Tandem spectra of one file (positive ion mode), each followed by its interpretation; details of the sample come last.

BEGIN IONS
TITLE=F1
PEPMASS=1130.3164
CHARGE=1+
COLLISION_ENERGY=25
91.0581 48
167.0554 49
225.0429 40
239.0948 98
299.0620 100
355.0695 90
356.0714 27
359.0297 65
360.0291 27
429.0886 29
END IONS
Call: Reads as siloxane background ion. Confidence 0.95. RT = 924 s

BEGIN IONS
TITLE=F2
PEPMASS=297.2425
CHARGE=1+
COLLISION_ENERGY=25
81.0709 21 C6H9+
83.0863 17 C6H11+
95.0861 32 C7H11+
107.0859 17 C8H11+
109.1020 15 C8H13+
121.1018 21 C9H13+
251.2367 25
261.2218 27 C18H29O+
279.2318 100
297.2419 26 precursor
END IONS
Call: Ion formula C18H33O3+; adduct and structure open. Confidence 1.00. RT = 913 s

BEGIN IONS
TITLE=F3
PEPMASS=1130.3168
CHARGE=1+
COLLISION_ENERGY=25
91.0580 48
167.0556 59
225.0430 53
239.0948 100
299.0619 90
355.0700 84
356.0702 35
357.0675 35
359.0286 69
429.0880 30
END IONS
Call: Reads as siloxane background ion. Confidence 0.95. RT = 917 s

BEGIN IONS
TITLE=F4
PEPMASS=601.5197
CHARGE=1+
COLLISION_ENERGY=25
81.0707 47 C6H9+
93.0705 10 C7H9+
95.0860 39 C7H11+
97.1018 15 C7H13+
107.0860 12 C8H11+
109.1015 32 C8H13+
121.1011 17 C9H13+
135.1174 11 C10H15+
514.1782 11
601.5198 100 precursor
END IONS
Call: C39H69O4+; most likely C39H70O5 as [M+H-H2O]+. No structure assigned. Confidence 0.87. RT = 923 s

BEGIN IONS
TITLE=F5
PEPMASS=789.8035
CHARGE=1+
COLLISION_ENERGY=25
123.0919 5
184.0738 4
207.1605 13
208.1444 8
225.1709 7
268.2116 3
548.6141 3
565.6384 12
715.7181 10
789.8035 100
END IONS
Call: Small ions: 123.0919 C7H11N2+. RT = 911 s

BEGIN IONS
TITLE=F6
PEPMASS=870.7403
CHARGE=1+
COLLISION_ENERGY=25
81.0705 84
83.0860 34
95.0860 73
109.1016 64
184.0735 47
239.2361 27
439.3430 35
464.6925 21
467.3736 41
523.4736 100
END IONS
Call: Small ions: 109.1016 C8H13+, 95.0860 C7H11+, 83.0860 C6H11+, 81.0705 C6H9+. RT = 915 s

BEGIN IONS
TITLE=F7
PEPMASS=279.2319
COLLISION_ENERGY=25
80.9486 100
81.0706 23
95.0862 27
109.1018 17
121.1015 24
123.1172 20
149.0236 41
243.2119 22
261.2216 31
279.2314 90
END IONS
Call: Precursor loses H2O to 261.2216. Small ions: 123.1172 C9H15+, 121.1015 C9H13+, 109.1018 C8H13+, 95.0862 C7H11+, 81.0706 C6H9+. The spectrum may be mixed. RT = 916 s

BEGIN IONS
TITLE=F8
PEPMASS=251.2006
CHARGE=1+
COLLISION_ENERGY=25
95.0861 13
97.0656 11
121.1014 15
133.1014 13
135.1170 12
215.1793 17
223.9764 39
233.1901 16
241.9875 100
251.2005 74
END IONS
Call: Ion formula C16H27O2+; adduct and structure open. RT = 921 s

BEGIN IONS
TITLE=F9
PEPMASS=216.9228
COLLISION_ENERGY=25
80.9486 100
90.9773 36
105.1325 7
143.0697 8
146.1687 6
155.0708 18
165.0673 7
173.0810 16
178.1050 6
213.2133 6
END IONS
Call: Likely salt cluster ion: C2H2O4ClNa4+. Confidence 0.97. RT = 918 s

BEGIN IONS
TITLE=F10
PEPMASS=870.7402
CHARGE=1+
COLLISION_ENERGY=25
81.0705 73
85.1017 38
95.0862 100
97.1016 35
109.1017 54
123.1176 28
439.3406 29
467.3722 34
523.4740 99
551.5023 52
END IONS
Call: Small ions: 123.1176 C9H15+, 109.1017 C8H13+, 97.1016 C7H13+, 95.0862 C7H11+, 85.1017 C6H13+, 81.0705 C6H9+. RT = 923 s

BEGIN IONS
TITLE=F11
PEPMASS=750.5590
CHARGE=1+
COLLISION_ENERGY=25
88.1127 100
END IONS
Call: Tentative formulas, best first: C47H77NO4P+ 0.26. Small ions: 88.1127 C5H14N+. RT = 925 s

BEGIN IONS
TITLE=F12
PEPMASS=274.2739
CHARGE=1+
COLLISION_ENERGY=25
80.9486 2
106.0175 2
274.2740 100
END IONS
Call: Tentative composition C16H36NO2+. This scan alone may not settle the call. RT = 912 s

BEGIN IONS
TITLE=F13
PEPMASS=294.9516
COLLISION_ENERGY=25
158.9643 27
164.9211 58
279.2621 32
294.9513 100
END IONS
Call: Reads as inorganic or metal-containing ion. This scan alone may not settle the call. Confidence 0.78. RT = 910 s

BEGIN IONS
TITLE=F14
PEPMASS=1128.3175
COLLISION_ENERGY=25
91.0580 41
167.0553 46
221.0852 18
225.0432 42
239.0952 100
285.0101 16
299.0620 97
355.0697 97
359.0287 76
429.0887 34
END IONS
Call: Reads as siloxane background ion. Confidence 0.95. RT = 921 s

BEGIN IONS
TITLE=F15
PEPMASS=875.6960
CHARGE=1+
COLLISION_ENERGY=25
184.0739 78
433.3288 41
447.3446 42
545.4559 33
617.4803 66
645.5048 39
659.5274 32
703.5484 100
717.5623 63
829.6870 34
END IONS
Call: Unassigned. RT = 922 s

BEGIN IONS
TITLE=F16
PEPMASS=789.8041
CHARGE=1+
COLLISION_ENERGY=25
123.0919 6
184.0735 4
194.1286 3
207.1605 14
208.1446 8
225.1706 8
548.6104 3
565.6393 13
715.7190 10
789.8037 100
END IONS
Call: Small ions: 123.0919 C7H11N2+. RT = 919 s

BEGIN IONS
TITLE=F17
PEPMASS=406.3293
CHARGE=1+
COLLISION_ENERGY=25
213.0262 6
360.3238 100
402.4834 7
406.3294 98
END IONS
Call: Tentative composition C23H45NNaO3+. RT = 911 s

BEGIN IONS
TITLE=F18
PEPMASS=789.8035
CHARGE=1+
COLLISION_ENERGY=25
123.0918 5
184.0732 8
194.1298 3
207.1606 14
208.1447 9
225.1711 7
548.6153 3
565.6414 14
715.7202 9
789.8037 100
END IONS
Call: Small ions: 123.0918 C7H11N2+. RT = 925 s

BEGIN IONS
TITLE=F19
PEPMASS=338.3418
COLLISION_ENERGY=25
81.0706 27 C6H9+
83.0863 37 C6H11+
88.1128 67 C5H14N+
97.1018 34 C7H13+
109.1018 21 C8H13+
114.0919 19 C6H12NO+
135.1171 20 C10H15+
303.3050 28
321.3148 40
338.3416 100 precursor
END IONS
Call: C22H44NO+; most likely C22H43NO as [M+H]+. No structure assigned. Confidence 0.89. RT = 920 s

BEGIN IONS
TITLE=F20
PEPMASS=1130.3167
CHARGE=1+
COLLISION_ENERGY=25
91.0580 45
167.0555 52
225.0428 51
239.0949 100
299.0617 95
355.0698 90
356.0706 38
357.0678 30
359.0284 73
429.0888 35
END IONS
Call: Reads as siloxane background ion. Confidence 0.95. RT = 911 s

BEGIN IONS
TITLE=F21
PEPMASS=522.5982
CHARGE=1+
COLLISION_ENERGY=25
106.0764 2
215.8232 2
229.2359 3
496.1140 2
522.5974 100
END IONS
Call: Tentative composition C36H76N+. RT = 918 s

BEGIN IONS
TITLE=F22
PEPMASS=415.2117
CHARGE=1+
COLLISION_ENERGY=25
119.0859 100 C9H11+
END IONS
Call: Tentative composition C24H31O6+. Confidence 0.63. RT = 916 s.
Possible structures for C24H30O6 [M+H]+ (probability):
- Dimethyldibenzylidene sorbitol, Cc1ccc(C2OC3COC(c4ccc(C)c(C)c4)OC3C(C(O)CO)O2)cc1C (0.27)
- CCc1ccc(C2OC3COC(c4ccc(CC)cc4)OC3C(C(O)CO)O2)cc1 (0.05)
- not listed (0.68)

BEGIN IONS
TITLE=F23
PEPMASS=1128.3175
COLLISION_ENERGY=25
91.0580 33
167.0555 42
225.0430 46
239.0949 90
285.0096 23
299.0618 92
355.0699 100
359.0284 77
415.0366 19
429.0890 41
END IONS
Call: Reads as siloxane background ion. Confidence 0.95. RT = 911 s

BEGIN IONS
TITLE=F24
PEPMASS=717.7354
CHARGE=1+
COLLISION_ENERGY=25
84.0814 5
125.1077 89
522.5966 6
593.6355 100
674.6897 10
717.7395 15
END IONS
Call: Tentative formulas, best first: C46H93N4O+ 0.13. Small ions: 125.1077 C7H13N2+, 84.0814 C5H10N+. RT = 916 s

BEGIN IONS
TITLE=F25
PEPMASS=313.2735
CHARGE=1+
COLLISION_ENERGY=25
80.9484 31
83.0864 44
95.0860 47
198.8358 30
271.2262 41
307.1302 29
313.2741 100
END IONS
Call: Tentative composition C19H37O3+. RT = 910 s

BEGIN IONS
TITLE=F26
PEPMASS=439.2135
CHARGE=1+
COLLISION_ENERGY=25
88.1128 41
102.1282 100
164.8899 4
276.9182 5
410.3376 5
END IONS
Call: Tentative formulas, best first: C27H27N4O2+ 0.16. Small ions: 102.1282 C6H16N+, 88.1128 C5H14N+. RT = 922 s

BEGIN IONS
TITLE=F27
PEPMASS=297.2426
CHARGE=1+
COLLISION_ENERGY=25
81.0705 28 C6H9+
83.0862 12 C6H11+
95.0862 33 C7H11+
109.1014 12 C8H13+
135.0807 13 C9H11O+
135.1172 12 C10H15+
169.1591 16 C11H21O+
183.1742 15
261.2222 17 C18H29O+
279.2321 100
END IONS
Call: Ion formula C18H33O3+; adduct and structure open. Confidence 1.00. RT = 921 s

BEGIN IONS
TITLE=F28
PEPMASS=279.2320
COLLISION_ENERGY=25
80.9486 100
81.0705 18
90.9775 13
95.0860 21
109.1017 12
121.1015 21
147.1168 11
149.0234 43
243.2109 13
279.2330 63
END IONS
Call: Ion formula C18H31O2+; adduct and structure open. RT = 924 s

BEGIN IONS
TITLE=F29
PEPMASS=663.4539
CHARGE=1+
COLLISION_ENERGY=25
439.2043 24 C26H32O4P+
495.2666 100 C30H40O4P+
551.3289 67
607.3909 33
663.4509 8 precursor
END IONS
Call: [M+H]+ of C42H63O4P, probably Tris(2,4-di-tert-butylphenyl)phosphate, CC(C)(C)c1ccc(OP(=O)(Oc2ccc(C(C)(C)C)cc2C(C)(C)C)Oc2ccc(C(C)(C)C)cc2C(C)(C)C)c(C(C)(C)C)c1. Class: Organic phosphoric acids and derivatives. Confidence 0.80. RT = 911 s.
Possible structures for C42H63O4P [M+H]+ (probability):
- Tris(2,4-di-tert-butylphenyl)phosphate, CC(C)(C)c1ccc(OP(=O)(Oc2ccc(C(C)(C)C)cc2C(C)(C)C)Oc2ccc(C(C)(C)C)cc2C(C)(C)C)c(C(C)(C)C)c1 (0.80)
- tris(3,5-ditert-butylphenyl) phosphate, CC(C)(C)c1cc(OP(=O)(Oc2cc(C(C)(C)C)cc(C(C)(C)C)c2)Oc2cc(C(C)(C)C)cc(C(C)(C)C)c2)cc(C(C)(C)C)c1 (0.04)
- not listed (0.16)

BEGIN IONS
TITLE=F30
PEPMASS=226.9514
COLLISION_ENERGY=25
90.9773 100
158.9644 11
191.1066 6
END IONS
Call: Likely salt cluster ion: C3HO4F3Na3+. Confidence 0.97. RT = 913 s

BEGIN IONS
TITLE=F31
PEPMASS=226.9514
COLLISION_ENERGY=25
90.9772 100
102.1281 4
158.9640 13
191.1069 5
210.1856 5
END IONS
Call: Likely salt cluster ion: C3HO4F3Na3+. Confidence 0.97. RT = 921 s

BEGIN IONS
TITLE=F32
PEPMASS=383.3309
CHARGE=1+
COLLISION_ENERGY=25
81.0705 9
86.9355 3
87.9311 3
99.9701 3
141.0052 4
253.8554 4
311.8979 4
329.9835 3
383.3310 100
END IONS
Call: Tentative composition C27H43O+. This scan alone may not settle the call. RT = 918 s

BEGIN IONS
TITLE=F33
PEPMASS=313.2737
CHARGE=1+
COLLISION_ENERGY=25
81.0704 44 C6H9+
85.1019 37 C6H13+
86.9342 25
95.0862 43 C7H11+
109.1011 28 C8H13+
132.1273 33
271.2261 45
313.2736 100 precursor
END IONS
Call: Ion formula C19H37O3+; adduct and structure open. Confidence 1.00. RT = 917 s

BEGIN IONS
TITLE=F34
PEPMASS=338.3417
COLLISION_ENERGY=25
81.0705 21 C6H9+
83.0863 50 C6H11+
88.1128 88 C5H14N+
95.0861 24 C7H11+
97.1016 34 C7H13+
111.1169 25 C8H15+
135.1172 23 C10H15+
303.3055 38 C22H39+
321.3163 38 C22H41O+
338.3420 100 precursor
END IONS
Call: C22H44NO+; most likely C22H43NO as [M+H]+. No structure assigned. Confidence 0.92. RT = 914 s

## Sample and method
Acquired on: Thermo Q Exactive Orbitrap
Run type: pooled QC
Method: positive ion mode
This injection: material: Renal cancer cells (RCC4); sample source: Renal cancer cells (RCC4) Factor Value[Ion; chromatography: Reversed phase; ACQUITY UPLC CSH C18 (150 x 2.1mm,1.7um)
Data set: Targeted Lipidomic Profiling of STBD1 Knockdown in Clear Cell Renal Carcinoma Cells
